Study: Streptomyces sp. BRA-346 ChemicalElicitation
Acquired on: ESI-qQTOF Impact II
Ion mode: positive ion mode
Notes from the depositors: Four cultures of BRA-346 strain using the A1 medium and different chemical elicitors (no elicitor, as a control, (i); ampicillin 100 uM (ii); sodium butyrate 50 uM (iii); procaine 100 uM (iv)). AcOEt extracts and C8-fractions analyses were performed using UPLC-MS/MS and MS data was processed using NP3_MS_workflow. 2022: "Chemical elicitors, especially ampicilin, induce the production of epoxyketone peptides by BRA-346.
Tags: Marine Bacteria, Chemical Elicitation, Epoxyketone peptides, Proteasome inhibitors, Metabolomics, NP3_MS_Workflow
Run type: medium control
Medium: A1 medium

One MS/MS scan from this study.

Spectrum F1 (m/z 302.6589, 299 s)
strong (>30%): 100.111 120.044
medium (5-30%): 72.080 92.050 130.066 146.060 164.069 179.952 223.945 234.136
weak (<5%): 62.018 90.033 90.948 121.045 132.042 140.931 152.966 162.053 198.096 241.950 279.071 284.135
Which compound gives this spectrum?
Low-mass fragments fit 100.111 C6H14N+, 92.050 C6H6N+, 72.080 C4H10N+. Formula: undetermined. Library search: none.
